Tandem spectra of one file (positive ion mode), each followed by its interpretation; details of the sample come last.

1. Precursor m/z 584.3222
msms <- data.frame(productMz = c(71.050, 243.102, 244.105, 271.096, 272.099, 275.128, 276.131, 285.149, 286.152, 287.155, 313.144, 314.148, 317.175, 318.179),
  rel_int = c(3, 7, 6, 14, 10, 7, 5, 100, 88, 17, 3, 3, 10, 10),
  annotation = c(NA, "C15H15O3+", NA, "C16H15O4+", NA, "C16H19O4+", NA, "C18H21O3+", NA, NA, NA, NA, "C19H25O4+", NA))
-> Ion formula probably C33H46NO8+. Retention 6.2 min.

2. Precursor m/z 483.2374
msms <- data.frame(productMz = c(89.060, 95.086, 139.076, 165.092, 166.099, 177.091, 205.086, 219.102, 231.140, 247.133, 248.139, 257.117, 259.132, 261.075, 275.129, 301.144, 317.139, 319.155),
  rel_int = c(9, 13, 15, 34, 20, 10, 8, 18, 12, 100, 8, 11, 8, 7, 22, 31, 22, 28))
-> Low-mass fragments fit 139.076 C8H11O2+, 95.086 C7H11+, 89.060 C4H9O2+. Retention 6.2 min.

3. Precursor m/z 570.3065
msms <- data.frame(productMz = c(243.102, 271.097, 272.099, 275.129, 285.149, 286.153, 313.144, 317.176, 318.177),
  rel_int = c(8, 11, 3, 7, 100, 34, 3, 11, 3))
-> Unassigned. Retention 6.2 min.

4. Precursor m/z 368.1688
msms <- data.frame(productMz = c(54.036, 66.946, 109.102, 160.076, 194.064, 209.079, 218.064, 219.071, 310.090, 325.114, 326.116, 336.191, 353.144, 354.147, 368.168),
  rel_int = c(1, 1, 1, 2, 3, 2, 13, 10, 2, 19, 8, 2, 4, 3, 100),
  annotation = c(NA, NA, "C8H13+", "C10H10NO+", "C10H12NOS+", NA, "C12H12NOS+", "C12H13NOS+•", "C18H16NO2S+ (loss of C4H10)", "C19H19NO2S+•", NA, NA, "C21H23NO2S+•", NA, "C22H26NO2S+ precursor"))
-> Ion C22H26NO2S+, likely [M+H]+ of C22H25NO2S; structure open. A better scan would help confirm this. Retention 6.3 min.

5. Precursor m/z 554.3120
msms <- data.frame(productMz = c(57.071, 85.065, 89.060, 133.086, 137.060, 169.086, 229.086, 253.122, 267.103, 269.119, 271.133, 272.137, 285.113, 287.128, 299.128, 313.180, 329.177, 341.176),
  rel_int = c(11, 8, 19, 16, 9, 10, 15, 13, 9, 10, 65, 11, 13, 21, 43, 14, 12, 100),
  annotation = c("C4H9+", "C5H9O+", NA, NA, "C8H9O2+", "C9H13O3+", "C14H13O3+", "C17H17O2+", "C17H15O3+", "C20H15N+•", "C17H19O3+", NA, "C17H17O4+", "C17H19O4+", "C18H19O4+", "C20H25O3+", "C20H25O4+", "C21H25O4+"))
-> Ion formula probably C32H44NO7+. Retention 6.3 min.

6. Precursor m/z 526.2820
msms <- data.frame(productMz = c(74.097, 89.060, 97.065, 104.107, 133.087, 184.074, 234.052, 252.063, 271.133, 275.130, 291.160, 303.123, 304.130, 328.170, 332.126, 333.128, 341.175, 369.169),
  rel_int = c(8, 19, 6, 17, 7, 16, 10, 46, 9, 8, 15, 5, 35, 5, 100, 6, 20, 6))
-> Low-mass fragments fit 133.087 C6H13O3+, 104.107 C5H14NO+, 97.065 C6H9O+, 89.060 C4H9O2+, 74.097 C4H12N+. Possible markers: 104.107 (choline), 89.060 (polyethylene glycol unit). Retention 6.3 min.

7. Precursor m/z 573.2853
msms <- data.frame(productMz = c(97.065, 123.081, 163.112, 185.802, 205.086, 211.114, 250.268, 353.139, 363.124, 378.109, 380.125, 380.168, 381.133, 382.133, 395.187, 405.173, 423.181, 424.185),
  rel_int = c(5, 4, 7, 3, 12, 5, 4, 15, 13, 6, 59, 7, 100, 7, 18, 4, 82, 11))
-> Low-mass fragments fit 163.112 C11H15O+, 97.065 C6H9O+. Retention 6.3 min.

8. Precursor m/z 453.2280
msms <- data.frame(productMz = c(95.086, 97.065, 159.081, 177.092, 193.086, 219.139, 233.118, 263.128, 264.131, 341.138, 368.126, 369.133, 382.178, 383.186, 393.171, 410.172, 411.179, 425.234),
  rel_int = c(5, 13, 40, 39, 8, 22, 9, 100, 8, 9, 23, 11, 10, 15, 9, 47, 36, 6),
  annotation = c("C7H11+", "C6H9O+", "C11H11O+", "C11H13O2+", "C11H13O3+", "C14H19O2+", "C14H17O3+", "C15H19O4+", NA, "C20H21O5+", "C21H20O6+•", "C21H21O6+ (loss of C6H12)", NA, "C23H27O5+ (loss of C4H6O)", "C24H25O5+ (loss of C3H8O)", "C24H26O6+•", NA, "C26H33O5+ (loss of CO)"))
-> Ion formula probably C27H33O6+. This ion alone may not settle the call. Retention 6.3 min.

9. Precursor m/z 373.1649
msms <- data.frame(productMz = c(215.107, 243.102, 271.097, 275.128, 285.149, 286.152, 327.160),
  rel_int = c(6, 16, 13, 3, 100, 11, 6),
  annotation = c("C14H15O2+", "C15H15O3+", "C16H15O4+", NA, "C18H21O3+ (loss of C3H4O3)", NA, "C20H23O4+ (loss of CH2O2)"))
-> Ion formula probably C21H25O6+. Retention 6.3 min.

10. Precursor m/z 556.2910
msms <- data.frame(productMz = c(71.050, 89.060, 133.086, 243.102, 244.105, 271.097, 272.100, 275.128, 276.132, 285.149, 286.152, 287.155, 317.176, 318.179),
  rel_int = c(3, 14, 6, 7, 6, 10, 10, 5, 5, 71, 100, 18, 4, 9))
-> Low-mass fragments fit 133.086 C6H13O3+, 89.060 C4H9O2+. Retention 6.4 min.

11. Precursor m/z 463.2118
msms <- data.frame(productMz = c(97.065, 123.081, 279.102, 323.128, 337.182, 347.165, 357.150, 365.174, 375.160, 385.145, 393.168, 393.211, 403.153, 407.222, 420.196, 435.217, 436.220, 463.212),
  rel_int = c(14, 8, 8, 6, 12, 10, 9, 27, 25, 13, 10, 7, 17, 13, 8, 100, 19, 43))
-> Precursor loses CO to 435.217. Ranked ion formulas (unconfirmed): C28H31O6+ (79% of fragment height). If C28H31O6+: assigned ions: 435.217 C27H31O5+, 407.222 C26H31O4+, 403.153 C25H23O5+, 385.145 C25H21O4+, 375.160 C24H23O4+, 365.174 C23H25O4+, 357.150 C24H21O3+, 347.165 C23H23O3+, 337.182 C22H25O3+, 323.128 C20H19O4+, 279.102 C18H15O3+, 97.065 C6H9O+. Retention 6.4 min.

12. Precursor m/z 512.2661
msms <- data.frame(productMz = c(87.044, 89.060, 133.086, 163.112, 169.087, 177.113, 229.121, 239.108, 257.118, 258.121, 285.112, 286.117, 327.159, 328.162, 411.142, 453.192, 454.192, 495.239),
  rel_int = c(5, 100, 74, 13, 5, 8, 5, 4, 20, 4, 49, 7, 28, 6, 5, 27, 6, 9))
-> Precursor loses C3H9N to 453.192. Low-mass fragments fit 133.086 C6H13O3+, 89.060 C4H9O2+. Possible markers: 133.086 (polyethylene glycol unit), 89.060 (polyethylene glycol unit). Retention 6.4 min.

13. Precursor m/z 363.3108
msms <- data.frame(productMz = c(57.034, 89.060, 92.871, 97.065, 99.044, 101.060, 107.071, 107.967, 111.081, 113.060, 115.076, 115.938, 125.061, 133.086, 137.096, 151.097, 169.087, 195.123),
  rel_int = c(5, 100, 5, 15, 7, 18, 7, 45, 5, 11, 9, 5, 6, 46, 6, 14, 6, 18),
  annotation = c("C3H5O+", NA, NA, "C6H9O+", "C5H7O2+", "C5H9O2+", "C4H11O3+", NA, "C7H11O+", "C6H9O2+", "C6H11O2+", NA, "C7H9O2+", NA, "C9H13O+", "C6H15O4+", NA, "C8H19O5+"))
-> Tentatively 3,6,9,12-Tetraoxatetracosan-1-ol, CCCCCCCCCCCCOCCOCCOCCOCCO or a related isomer (C20H42O5, [M+H]+). Retention 6.4 min.
Structure candidates for C20H42O5 [M+H]+, most likely first: 3,6,9,12-Tetraoxatetracosan-1-ol, CCCCCCCCCCCCOCCOCCOCCOCCO, p=0.59; other, p=0.41

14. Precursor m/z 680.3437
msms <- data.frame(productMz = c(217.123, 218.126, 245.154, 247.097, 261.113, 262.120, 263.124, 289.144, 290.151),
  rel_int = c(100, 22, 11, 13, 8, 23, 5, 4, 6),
  annotation = c("C14H17O2+", NA, "C16H21O2+", "C14H15O4+", "C15H17O4+", "C15H18O4+•", NA, NA, NA))
-> Ion formula probably C38H50NO10+. A better scan would help confirm this. Retention 6.4 min.

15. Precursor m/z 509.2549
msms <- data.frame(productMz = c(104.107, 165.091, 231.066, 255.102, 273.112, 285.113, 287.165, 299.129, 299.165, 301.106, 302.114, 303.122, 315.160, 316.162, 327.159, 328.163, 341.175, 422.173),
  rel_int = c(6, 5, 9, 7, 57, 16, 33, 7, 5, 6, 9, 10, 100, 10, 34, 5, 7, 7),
  annotation = c(NA, "C10H13O2+", "C13H11O4+", "C16H15O3+", "C16H17O4+", "C17H17O4+", "C18H23O3+", "C18H19O4+", "C19H23O3+", NA, NA, "C17H19O5+", "C19H23O4+", NA, "C20H23O4+", NA, "C21H25O4+", NA))
-> Ion C30H37O7+, likely [M+H]+ of C30H36O7; structure open. A better scan would help confirm this. Retention 6.4 min.

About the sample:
Species: Homo sapiens
Acquired on: Q Exactive
Preparation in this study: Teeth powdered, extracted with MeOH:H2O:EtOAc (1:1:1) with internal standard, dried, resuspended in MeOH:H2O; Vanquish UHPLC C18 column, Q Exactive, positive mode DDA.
Treatment: peroxymonosulfate bleaching
Material: tooth crown (enamel and dentin)
Method: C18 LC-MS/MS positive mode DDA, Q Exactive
Project: phase 3 300 human teeth samples
Tags: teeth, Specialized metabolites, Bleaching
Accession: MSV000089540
